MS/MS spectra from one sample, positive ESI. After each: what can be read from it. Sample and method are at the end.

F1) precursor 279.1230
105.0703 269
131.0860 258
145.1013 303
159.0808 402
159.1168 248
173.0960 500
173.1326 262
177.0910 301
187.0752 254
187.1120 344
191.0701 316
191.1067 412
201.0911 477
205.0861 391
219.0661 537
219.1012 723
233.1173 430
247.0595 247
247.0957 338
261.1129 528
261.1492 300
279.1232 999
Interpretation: Mass differences fit H2O to 261.1129, CH2O2 to 233.1173. The ion is C15H19O5+. Elutes at 225 s.

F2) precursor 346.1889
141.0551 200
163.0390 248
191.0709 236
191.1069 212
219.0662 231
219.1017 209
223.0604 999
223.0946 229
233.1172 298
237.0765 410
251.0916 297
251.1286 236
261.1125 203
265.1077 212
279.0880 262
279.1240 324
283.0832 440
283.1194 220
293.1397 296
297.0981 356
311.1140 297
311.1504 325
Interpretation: Reads as calcium adduct ion (CaC13H33NO5Na+). Elutes at 223 s.

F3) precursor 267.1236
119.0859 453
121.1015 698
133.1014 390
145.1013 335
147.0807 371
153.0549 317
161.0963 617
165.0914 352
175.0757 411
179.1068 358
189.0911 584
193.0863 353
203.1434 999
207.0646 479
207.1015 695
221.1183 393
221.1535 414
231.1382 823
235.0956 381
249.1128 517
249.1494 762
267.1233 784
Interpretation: Mass differences fit H2O to 249.1128, CH2O2 to 221.1183. Ion formula probably C14H19O5+. Elutes at 227 s.

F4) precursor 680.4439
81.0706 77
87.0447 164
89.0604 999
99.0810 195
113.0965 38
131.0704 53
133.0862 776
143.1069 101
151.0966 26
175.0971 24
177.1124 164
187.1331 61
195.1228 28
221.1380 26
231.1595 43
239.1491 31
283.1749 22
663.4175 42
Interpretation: Fragments: 177.1124 C8H17O4+, 143.1069 C8H15O2+, 133.0862 C6H13O3+, 99.0810 C6H11O+, 89.0604 C4H9O2+, 87.0447 C4H7O2+. Tentatively OCCOCCOCCOCCOCCOCCOCCCCOCCOCCOCCOCCOCCOCCOCCO or a related isomer (C30H62O15, [M+NH4]+). Elutes at 218 s.
Chance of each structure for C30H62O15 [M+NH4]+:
- CCOCCOCCOCCOCCOCCOCCOCCOCCOCCOCCOCCOCCOCCOCCO, p=0.30
- OCCOCCOCCOCCOCCOCCOCCCCOCCOCCOCCOCCOCCOCCOCCO, p=0.17
- none of these, p=0.53

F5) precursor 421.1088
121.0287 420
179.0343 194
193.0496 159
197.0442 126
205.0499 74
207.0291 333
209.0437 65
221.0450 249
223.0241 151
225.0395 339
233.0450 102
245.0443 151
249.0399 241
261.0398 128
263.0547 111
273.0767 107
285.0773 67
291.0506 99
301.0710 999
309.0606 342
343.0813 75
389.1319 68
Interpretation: Candidate ion formulas, none certain: C18H22NaO10+ (score 0.17, explains 97%). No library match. Elutes at 203 s.

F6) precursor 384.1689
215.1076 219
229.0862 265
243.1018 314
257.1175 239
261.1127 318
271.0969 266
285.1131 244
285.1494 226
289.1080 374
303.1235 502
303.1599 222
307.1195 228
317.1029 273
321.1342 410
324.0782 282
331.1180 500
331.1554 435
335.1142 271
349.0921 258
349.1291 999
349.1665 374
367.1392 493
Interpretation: No confident formula. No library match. Elutes at 207 s.

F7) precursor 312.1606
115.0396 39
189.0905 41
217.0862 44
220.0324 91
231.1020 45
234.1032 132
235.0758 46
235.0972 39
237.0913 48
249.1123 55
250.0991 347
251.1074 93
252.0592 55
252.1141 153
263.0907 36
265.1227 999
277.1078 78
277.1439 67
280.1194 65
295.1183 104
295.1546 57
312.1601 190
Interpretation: Candidate ion formulas, none certain: C19H22NO3+ (score 0.44, explains 47%). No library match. Elutes at 218 s.

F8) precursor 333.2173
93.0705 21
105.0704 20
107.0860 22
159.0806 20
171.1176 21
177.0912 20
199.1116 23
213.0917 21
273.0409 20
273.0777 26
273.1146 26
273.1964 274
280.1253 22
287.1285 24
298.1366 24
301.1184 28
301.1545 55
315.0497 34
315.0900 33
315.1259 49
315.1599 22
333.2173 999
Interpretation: Mass differences fit C2H4O2 to 273.1964. C19H29N2O3+; most likely C19H28N2O3 as [M+H]+. No structure assigned. Elutes at 210 s.
Chance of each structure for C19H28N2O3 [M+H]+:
- CC(=O)OC1CCC2C3CCC4C(C)=NNC(=O)C4C3CCC12C, p=0.32
- none of these, p=0.68

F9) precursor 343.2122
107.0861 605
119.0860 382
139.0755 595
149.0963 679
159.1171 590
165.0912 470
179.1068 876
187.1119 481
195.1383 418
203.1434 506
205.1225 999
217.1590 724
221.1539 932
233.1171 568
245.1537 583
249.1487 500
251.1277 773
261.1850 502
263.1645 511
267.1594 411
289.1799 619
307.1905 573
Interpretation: Assigned ions: 221.1539 C14H21O2+, 217.1590 C15H21O+, 179.1068 C11H15O2+. C18H31O6+; most likely C18H30O6 as [M+H]+. No structure assigned. Elutes at 223 s.

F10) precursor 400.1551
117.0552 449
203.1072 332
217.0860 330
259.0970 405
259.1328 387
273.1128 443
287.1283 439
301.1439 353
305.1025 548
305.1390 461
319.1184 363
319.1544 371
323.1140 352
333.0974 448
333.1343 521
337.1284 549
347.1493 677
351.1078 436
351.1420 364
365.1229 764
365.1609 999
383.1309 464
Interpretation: Likely metal adduct ion. Elutes at 222 s.

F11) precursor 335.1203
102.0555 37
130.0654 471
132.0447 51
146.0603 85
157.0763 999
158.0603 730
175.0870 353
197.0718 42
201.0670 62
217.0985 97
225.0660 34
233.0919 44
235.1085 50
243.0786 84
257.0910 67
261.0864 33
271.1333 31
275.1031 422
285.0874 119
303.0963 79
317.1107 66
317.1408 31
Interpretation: Reads as calcium adduct ion (CaC8H24N4O6Na+). Elutes at 215 s.

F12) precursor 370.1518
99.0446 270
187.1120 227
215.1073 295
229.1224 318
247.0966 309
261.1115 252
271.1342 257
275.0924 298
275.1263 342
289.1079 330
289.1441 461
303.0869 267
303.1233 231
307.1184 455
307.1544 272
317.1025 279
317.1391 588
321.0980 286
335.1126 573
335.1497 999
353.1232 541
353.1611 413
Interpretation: Main product ions: 353.1232 C17H21O8+, 335.1126 C17H19O7+, 307.1184 C16H19O6+, 289.1079 C16H17O5+. C17H24NO8+; most likely C17H20O8 as [M+NH4]+. No structure assigned. Elutes at 213 s.

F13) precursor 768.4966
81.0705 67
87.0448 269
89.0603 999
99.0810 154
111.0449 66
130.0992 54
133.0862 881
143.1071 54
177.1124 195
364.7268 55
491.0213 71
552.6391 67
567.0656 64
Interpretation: C34H74NO17+; most likely C34H70O17 as [M+NH4]+. No structure assigned. Class: Organooxygen compounds. Elutes at 224 s.
Chance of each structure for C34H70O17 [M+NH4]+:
- CCC(CO)(COCCOCCOCCOCCOCCOCCOCCO)COCCOCCOCCOCCOCCOCCOCCO (in silico), p=0.07
- CCC(COCCOCCOCCOCCO)(COCCOCCOCCOCCOCCO)COCCOCCOCCOCCOCCO (in silico), p=0.04
- none of these, p=0.89

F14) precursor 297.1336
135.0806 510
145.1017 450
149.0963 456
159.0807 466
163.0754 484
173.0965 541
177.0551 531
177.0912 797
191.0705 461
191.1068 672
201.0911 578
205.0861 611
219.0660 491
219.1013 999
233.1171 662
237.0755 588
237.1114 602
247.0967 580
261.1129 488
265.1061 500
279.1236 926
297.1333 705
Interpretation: Mass differences fit H2O to 279.1236, 2 H2O to 261.1129, C6H10O5 to 135.0806. Main product ions: 279.1236 C15H19O5+, 177.0912 C11H13O2+. C15H21O6+; most likely C15H20O6 as [M+H]+. No structure assigned. Elutes at 216 s.

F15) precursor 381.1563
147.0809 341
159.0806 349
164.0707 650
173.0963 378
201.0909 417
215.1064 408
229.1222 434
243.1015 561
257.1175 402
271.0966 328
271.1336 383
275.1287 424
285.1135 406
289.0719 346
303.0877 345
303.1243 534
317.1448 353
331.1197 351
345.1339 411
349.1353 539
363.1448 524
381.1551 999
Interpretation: C19H25O8+; most likely C19H24O8 as [M+H]+. No structure assigned. A better scan would help confirm this. Elutes at 218 s.

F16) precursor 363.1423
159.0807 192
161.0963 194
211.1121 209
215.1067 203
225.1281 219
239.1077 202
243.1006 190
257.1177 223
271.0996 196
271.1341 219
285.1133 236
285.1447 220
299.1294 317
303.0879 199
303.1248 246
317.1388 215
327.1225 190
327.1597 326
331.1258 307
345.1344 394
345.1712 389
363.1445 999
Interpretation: Mass differences fit 2 H2O to 327.1225, CH2O2 to 317.1388. C19H23O7+; most likely C19H22O7 as [M+H]+. No structure assigned. A better scan would help confirm this. Elutes at 225 s.

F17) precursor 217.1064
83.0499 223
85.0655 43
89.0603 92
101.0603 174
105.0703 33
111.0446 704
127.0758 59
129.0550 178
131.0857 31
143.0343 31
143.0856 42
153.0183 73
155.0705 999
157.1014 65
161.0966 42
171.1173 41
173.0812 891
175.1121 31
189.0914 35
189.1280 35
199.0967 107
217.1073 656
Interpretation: Mass differences fit H2O to 199.0967. Tentatively Lactone G (AA-DEG), O=C1CCCCC(=O)OCCOCCO1 (C10H16O5, [M+H]+). Elutes at 210 s.
Chance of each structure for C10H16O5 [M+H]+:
- Lactone G (AA-DEG), O=C1CCCCC(=O)OCCOCCO1, p=0.61
- none of these, p=0.39

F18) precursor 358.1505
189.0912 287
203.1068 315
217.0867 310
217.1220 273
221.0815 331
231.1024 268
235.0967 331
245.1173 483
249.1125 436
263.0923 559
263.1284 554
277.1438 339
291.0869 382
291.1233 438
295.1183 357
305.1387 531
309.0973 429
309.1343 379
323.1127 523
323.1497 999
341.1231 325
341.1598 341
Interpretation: C16H24NO8+; most likely C16H20O8 as [M+NH4]+. No structure assigned. Elutes at 226 s.

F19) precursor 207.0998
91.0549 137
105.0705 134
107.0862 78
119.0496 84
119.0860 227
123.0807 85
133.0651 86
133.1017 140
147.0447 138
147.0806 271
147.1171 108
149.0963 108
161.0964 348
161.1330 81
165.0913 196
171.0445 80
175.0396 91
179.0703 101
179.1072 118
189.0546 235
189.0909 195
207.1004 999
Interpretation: Mass differences fit H2O to 189.0909, C2H4 to 179.0703. C10H16NaO3+; most likely C10H16O3 as [M+Na]+. No structure assigned. Elutes at 209 s.

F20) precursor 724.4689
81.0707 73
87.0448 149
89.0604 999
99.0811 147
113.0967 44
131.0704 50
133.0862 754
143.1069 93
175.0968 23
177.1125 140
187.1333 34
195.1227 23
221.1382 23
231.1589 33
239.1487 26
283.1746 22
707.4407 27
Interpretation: Ion formula probably C32H70NO16+. Elutes at 221 s.
Chance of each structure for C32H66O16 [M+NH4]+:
- OCCOCCOCCOCCOCCOCCOCCOCCCCOCCOCCOCCOCCOCCOCCOCCO (in silico), p=0.11
- CCOCCOCCOCCOCCOCCOCCOCCOCCOCCOCCOCCOCCOCCOCCOCCO, p=0.04
- none of these, p=0.85

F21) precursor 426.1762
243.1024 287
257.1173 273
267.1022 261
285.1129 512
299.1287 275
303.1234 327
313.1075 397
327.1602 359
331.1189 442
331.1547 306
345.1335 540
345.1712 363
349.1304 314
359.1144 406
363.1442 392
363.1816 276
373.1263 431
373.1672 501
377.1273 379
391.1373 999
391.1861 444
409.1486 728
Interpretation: C20H28NO9+; most likely C20H24O9 as [M+NH4]+. No structure assigned. Elutes at 220 s.

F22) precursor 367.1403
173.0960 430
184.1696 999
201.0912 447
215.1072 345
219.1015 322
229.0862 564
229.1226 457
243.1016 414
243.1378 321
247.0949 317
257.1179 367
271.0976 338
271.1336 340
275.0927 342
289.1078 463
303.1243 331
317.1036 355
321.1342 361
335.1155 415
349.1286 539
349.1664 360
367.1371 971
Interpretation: Mass differences fit CH4O to 335.1155, CH2O2 + H2O to 303.1243. No confident formula. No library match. Elutes at 218 s.

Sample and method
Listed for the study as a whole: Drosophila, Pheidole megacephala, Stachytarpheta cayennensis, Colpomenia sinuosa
Mass spectrometer: Q Exactive
Latitude and longitude as deposited: 21.64 N, 158.05 W
Method: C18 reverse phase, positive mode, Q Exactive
Extract: methanol (100%)
Material: seawater dissolved organic matter
Data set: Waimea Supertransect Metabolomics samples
